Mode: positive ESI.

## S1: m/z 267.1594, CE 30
{"mz_values": [92.1026, 101.0607, 109.0655, 109.8988, 121.1015, 123.0808, 127.1208, 161.1325, 169.0859, 267.1610], "intensity_values": [40, 20, 48, 23, 25, 100, 23, 23, 49, 24], "label": ["", "C5H9O2+ loss of C10H14O2", "C7H9O+ loss of C8H14O3", "", "C9H13+ loss of C6H10O4", "C8H11O+ loss of C7H12O3", "", "C12H17+ loss of C3H6O4", "C9H13O3+ loss of C6H10O", "C15H23O4+ (precursor)"]}
Assignment: The ion is C15H23O4+. A better scan would help confirm this. (p = 0.91). RT = 258 s

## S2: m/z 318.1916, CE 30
{"mz_values": [92.1007, 92.1058, 97.0654, 99.0446, 111.0811, 123.0808, 138.8674, 189.1655, 198.1933], "intensity_values": [54, 60, 77, 100, 40, 34, 34, 35, 38], "label": ["", "", "C6H9O+", "C5H7O2+", "C7H11O+", "C8H11O+ loss of C7H17NO5", "", "C14H21+ loss of CH7NO6", ""]}
Assignment: Best ion formula, uncertain: C15H28NO6+. A better scan would help confirm this. (p = 0.87). RT = 259 s

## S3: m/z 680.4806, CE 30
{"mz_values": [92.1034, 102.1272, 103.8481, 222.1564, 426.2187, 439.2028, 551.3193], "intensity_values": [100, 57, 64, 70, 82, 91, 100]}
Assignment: Best ion formula, uncertain: C42H67NO4P+. This ion alone may not settle the call. RT = 259 s

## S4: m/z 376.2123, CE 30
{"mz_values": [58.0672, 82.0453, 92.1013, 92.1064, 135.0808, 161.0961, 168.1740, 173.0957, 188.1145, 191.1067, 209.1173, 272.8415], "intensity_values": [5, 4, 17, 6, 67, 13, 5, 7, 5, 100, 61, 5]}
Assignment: The ion is C21H30NO5+. This ion alone may not settle the call. RT = 259 s

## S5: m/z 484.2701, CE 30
{"mz_values": [88.1125, 91.0547, 109.9684, 118.9703, 135.0805, 209.1175, 234.2622, 359.6814], "intensity_values": [33, 11, 6, 5, 44, 100, 5, 7], "label": ["C5H14N+", "C7H7+", "", "", "C9H11O+", "C12H17O3+", "", ""]}
Assignment: Best ion formula, uncertain: C28H38NO6+. This ion alone may not settle the call. (p = 0.81). RT = 260 s

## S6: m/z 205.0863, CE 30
{"mz_values": [57.0708, 71.0079, 96.0869, 121.1016, 131.0847, 149.0235, 159.1173, 200.0010, 203.2532], "intensity_values": [33, 2, 3, 3, 2, 100, 5, 2, 3], "label": ["C4H9+ loss of C8H4O3", "", "", "", "", "C8H5O3+ loss of C4H8", "", "", ""]}
Assignment: [M+H-H2O]+ of C12H14O4; a weak lead is Monobutyl phthalate, CCCCOC(=O)c1ccccc1C(=O)O or something close to it. (p = 0.63). RT = 260 s.
Structure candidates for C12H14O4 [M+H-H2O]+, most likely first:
Monobutyl phthalate, CCCCOC(=O)c1ccccc1C(=O)O (0.48)
not listed (0.52)

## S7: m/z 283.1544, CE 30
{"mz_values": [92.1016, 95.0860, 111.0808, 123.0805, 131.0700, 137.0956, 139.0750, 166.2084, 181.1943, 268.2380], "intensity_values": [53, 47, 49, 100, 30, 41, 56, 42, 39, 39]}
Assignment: Best ion formula, uncertain: C15H23O5+. A better scan would help confirm this. The spectrum may be mixed. RT = 260 s

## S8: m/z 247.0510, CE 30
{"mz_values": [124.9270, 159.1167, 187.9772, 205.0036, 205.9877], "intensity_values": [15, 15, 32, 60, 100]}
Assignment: Reads as inorganic or metal-containing ion. (p = 0.80) The spectrum may be mixed. RT = 260 s

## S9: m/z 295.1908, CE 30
{"mz_values": [106.0230, 123.0808, 137.0968, 219.2448], "intensity_values": [62, 100, 67, 71], "label": ["", "C8H11O+ loss of C9H16O3", "C9H13O+ loss of C8H14O3", ""]}
Assignment: Best ion formula, uncertain: C17H27O4+. (p = 0.81) The spectrum may be mixed. RT = 260 s.
Structure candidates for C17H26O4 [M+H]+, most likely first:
CC(=O)OCC1(C)CC(=O)CC2(CC(=O)CC(C)(C)C2)C1 (0.12)
not listed (0.88)

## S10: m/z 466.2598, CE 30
{"mz_values": [77.9147, 92.1032, 97.9532, 135.0805, 154.0768, 191.1072, 209.1166, 292.3357], "intensity_values": [13, 25, 13, 25, 14, 100, 21, 17], "label": ["", "", "", "C9H11O+", "", "C12H15O2+", "", ""]}
Assignment: C28H36NO5+; most likely C28H32O5 as [M+NH4]+. No structure assigned. A better scan would help confirm this. (p = 0.87). RT = 261 s.
Structure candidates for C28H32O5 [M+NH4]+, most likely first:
CC(C)(c1ccc(OCC(O)COCc2ccccc2)cc1)c1ccc(OCC2CO2)cc1 (in silico) (0.16)
not listed (0.84)

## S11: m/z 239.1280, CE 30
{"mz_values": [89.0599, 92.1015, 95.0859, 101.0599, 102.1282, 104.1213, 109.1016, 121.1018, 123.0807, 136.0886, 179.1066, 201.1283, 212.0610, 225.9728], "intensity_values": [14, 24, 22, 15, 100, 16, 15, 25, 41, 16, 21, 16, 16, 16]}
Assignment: The ion is C13H19O4+. May be an in-source fragment. Some main peaks are unassigned, so the spectrum may be mixed. The spectrum may be mixed. RT = 261 s

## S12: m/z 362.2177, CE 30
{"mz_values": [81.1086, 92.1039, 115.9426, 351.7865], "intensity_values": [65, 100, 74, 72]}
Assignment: Best ion formula, uncertain: C17H32NO7+. A better scan would help confirm this. Some main peaks are unassigned, so the spectrum may be mixed. RT = 261 s

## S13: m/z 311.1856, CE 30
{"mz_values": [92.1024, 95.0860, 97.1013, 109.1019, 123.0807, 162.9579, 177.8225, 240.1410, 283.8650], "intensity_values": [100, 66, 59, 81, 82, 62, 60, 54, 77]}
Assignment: Best ion formula, uncertain: C17H27O5+. A better scan would help confirm this. Some main peaks are unassigned, so the spectrum may be mixed. The spectrum may be mixed. RT = 261 s

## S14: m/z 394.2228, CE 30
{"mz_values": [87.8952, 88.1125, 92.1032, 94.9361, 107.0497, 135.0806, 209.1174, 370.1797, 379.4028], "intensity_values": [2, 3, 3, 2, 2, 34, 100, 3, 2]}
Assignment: C21H28O6, seen as [M+NH4]+; assigned to Bisphenol A bis(2,3-dihydroxypropyl) ether, CC(C)(c1ccc(OCC(O)CO)cc1)c1ccc(OCC(O)CO)cc1. RT = 262 s

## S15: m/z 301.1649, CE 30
{"mz_values": [95.0863, 97.0649, 99.0445, 101.0602, 123.0812, 164.1144, 165.9962], "intensity_values": [69, 100, 85, 66, 71, 57, 61], "label": ["C7H11+", "C6H9O+", "C5H7O2+", "C5H9O2+", "C8H11O+ loss of C7H14O5", "", ""]}
Assignment: Best ion formula, uncertain: C15H25O6+. This ion alone may not settle the call. (p = 0.85). RT = 262 s

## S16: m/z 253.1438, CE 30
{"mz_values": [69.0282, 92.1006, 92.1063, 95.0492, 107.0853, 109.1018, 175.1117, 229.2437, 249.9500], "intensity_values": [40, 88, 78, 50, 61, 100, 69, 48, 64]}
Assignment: Best ion formula, uncertain: C14H21O4+. A better scan would help confirm this. Some main peaks are unassigned, so the spectrum may be mixed. The spectrum may be mixed. RT = 262 s

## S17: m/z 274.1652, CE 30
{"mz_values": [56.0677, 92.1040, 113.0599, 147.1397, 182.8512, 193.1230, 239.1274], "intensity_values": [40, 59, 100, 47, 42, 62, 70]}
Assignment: Best ion formula, uncertain: C13H24NO5+. The spectrum may be mixed. RT = 262 s

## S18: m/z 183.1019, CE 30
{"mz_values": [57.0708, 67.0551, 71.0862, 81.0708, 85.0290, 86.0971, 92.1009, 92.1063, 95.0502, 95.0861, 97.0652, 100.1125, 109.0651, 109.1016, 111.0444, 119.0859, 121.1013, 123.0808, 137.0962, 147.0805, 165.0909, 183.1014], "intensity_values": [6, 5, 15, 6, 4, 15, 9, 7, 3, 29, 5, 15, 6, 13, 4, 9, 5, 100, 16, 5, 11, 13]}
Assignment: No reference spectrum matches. No confident formula. Precursor loses C2H4O2 to 123.0808. Fragments with one fitting formula: 123.0808 C8H11O+, 121.1013 C9H13+, 119.0859 C9H11+, 109.1016 C8H13+, 109.0651 C7H9O+, 95.0861 C7H11+, 81.0708 C6H9+, 71.0862 C5H11+, 67.0551 C5H7+, 57.0708 C4H9+. The spectrum may be mixed. RT = 263 s

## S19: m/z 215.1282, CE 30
{"mz_values": [69.0341, 78.8759, 81.0705, 97.0654, 109.0657, 109.1018, 123.0808, 137.0960], "intensity_values": [21, 21, 24, 85, 28, 43, 100, 33], "label": ["C4H5O+ loss of C7H14O3", "", "C6H9+ loss of C5H10O4", "C6H9O+ loss of C5H10O3", "C7H9O+ loss of C4H10O3", "C8H13+ loss of C3H6O4", "C8H11O+ loss of C3H8O3", "C9H13O+ loss of C2H6O3"]}
Assignment: C11H19O4+; most likely C11H18O4 as [M+H]+. No structure assigned. (p = 0.72). RT = 264 s

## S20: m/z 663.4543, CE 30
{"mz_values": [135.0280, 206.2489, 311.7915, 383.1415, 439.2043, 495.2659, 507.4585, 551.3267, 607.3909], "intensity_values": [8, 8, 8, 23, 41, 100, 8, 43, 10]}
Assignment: The ion is C42H64O4P+. A better scan would help confirm this. RT = 265 s

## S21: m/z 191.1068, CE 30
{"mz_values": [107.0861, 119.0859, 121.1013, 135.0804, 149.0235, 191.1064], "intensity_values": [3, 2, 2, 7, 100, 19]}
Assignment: The ion is C12H15O2+. This ion alone may not settle the call. Some main peaks are unassigned, so the spectrum may be mixed. The spectrum may be mixed. RT = 265 s

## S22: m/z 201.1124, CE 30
{"mz_values": [62.0367, 63.0043, 92.1036, 95.0865, 97.0655, 106.9201, 113.0599, 115.0760, 191.0051], "intensity_values": [38, 38, 100, 67, 70, 53, 84, 69, 49], "label": ["", "", "", "C7H11+ loss of C3H6O4", "C6H9O+ loss of C4H8O3", "", "C6H9O2+ loss of C4H8O2", "C6H11O2+ loss of C4H6O2", ""]}
Assignment: The ion is C10H17O4+. A better scan would help confirm this. (p = 0.95) The spectrum may be mixed. RT = 265 s.
Structure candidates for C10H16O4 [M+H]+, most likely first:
COC(=O)C1OC2(CCCC2)OC1C (0.10)
[(3S,4R)-4-ethenoxy-6-methyloxan-3-yl] acetate, C=COC1CC(C)OCC1OC(C)=O (0.03)
5-hydroxy-3-methoxy-5-methyl-4-butylfuran-2(5H)-one, CCCCC1=C(OC)C(=O)OC1(C)O (0.03)
not listed (0.84)

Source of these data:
Organism or sample type: Homo sapiens
Instrument: Thermo Q Exactive Orbitrap
Strain: A375
Method: positive ion mode, C18 reversed phase
Extract: methanol
Material: melanoma cells
Run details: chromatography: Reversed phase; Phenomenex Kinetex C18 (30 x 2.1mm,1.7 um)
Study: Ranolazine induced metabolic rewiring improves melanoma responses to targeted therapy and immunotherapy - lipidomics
